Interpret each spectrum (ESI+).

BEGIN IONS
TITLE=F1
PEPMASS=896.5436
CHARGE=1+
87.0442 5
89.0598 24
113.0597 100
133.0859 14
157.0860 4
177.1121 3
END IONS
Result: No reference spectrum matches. Formula: undetermined. Low-mass fragments fit 133.0859 C6H13O3+, 113.0597 C6H9O2+, 89.0598 C4H9O2+, 87.0442 C4H7O2+. Commonly read as 89.0598 (polyethylene glycol unit), though other structures fit. Retention 3.3 min.

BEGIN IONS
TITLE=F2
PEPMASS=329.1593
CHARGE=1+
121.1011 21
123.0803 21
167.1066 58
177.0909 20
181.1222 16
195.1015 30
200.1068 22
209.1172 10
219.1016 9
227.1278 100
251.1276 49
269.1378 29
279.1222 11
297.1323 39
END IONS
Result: Ion C16H25O7+, likely [M+H]+ of C16H24O7; structure open. Retention 3.3 min.
Annotated peaks: m/z 121.1011 C9H13+ | m/z 123.0803 C8H11O+ | m/z 167.1066 C10H15O2+ | m/z 177.0909 C11H13O2+ | m/z 181.1222 C11H17O2+ | m/z 195.1015 C11H15O3+ | m/z 209.1172 C12H17O3+ | m/z 219.1016 C13H15O3+ | m/z 227.1278 C12H19O4+ | m/z 251.1276 C14H19O4+ (loss of C2H6O3) | m/z 269.1378 C14H21O5+ (loss of C2H4O2) | m/z 279.1222 C15H19O5+ (loss of CH6O2) | m/z 297.1323 C15H21O6+ (loss of CH4O)

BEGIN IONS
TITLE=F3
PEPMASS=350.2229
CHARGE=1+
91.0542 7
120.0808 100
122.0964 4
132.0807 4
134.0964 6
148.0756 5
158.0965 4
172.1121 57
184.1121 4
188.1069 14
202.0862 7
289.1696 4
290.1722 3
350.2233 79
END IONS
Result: Ion formula probably C22H28N3O+. Retention 3.4 min.
Annotated peaks: m/z 91.0542 C7H7+ | m/z 120.0808 C8H10N+ | m/z 132.0807 C9H10N+ | m/z 134.0964 C9H12N+ | m/z 148.0756 C9H10NO+ | m/z 172.1121 C12H14N+ | m/z 184.1121 C13H14N+ | m/z 188.1069 C12H14NO+ | m/z 289.1696 C20H21N2+ (loss of C2H7NO) | m/z 350.2233 C22H28N3O+ (precursor)

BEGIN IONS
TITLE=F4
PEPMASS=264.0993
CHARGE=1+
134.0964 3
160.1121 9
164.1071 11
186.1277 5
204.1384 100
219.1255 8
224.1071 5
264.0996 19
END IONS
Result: Ion formula probably C15H15NNaO2+. This ion alone may not settle the call. Some main peaks are unassigned, so the spectrum may be mixed. Retention 3.5 min.

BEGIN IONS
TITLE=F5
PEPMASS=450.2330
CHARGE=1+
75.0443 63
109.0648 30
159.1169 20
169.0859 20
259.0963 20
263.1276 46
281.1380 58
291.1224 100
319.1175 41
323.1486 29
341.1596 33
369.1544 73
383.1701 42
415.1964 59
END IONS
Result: Ion formula C20H36NO10+; adduct and structure open. A better scan would help confirm this. Retention 3.5 min.
Annotated peaks: m/z 75.0443 C3H7O2+ | m/z 109.0648 C7H9O+ | m/z 159.1169 C12H15+ | m/z 169.0859 C9H13O3+ | m/z 319.1175 C17H19O6+ | m/z 323.1486 C17H23O6+ | m/z 341.1596 C17H25O7+ | m/z 369.1544 C18H25O8+ (loss of C2H11NO2) | m/z 383.1701 C19H27O8+ (loss of CH9NO2) | m/z 415.1964 C20H31O9+ (loss of H2O + NH3)

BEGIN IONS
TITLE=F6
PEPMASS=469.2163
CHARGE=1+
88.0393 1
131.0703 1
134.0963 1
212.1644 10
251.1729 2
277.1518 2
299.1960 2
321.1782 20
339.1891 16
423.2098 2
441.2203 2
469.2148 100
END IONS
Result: Ion C20H34N2NaO9+, likely [M+Na]+ of C20H34N2O9; structure open. Retention 3.5 min.
Annotated peaks: m/z 88.0393 C3H6NO2+ | m/z 134.0963 C9H12N+ | m/z 212.1644 C12H22NO2+ | m/z 251.1729 C12H24N2NaO2+ | m/z 277.1518 C13H22N2NaO3+ | m/z 299.1960 C15H27N2O4+ | m/z 321.1782 C15H26N2NaO4+ | m/z 339.1891 C15H28N2NaO5+ | m/z 423.2098 C19H32N2NaO7+ (loss of CH2O2) | m/z 441.2203 C19H34N2NaO8+ (loss of CO) | m/z 469.2148 C20H34N2NaO9+ (precursor)

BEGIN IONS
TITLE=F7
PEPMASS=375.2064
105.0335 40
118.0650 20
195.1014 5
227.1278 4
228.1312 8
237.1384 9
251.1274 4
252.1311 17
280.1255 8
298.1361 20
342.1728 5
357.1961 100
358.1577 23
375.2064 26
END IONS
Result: Ion C24H27N2O2+, likely [M+H]+ of C24H26N2O2; structure open. Retention 3.6 min.
Annotated peaks: m/z 105.0335 C7H5O+ | m/z 118.0650 C8H8N+ | m/z 237.1384 C16H17N2+ | m/z 298.1361 C22H18O+• | m/z 357.1961 C24H25N2O+ (loss of H2O) | m/z 375.2064 C24H27N2O2+ (precursor)
Possible structures for C24H26N2O2 [M+H]+ (probability): O=C(O)c1ccccc1-c1ccc(CCc2ncc(CC3CCCC3)[nH]2)cc1 (13%) | something else (87%)

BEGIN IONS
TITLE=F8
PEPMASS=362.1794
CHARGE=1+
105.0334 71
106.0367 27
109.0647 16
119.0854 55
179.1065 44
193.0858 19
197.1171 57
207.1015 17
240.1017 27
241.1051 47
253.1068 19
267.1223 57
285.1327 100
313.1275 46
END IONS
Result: Ion formula probably C16H28NO8+. A better scan would help confirm this. Retention 3.7 min.
Annotated peaks: m/z 105.0334 C7H5O+ | m/z 109.0647 C7H9O+ | m/z 119.0854 C9H11+ | m/z 179.1065 C11H15O2+ | m/z 193.0858 C11H13O3+ | m/z 197.1171 C11H17O3+ | m/z 253.1068 C13H17O5+ | m/z 267.1223 C14H19O5+ (loss of C2H9NO3) | m/z 285.1327 C14H21O6+ (loss of C2H7NO2) | m/z 313.1275 C15H21O7+ (loss of CH7NO)

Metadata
Sample origin: Homo sapiens
MS platform: Q Exactive
Study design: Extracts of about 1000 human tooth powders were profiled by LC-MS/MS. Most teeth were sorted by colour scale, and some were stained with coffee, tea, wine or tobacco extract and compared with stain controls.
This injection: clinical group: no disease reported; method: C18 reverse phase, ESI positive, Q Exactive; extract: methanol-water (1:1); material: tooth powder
Title: phase2 1000 teeth
Keywords: Teeth, Stains
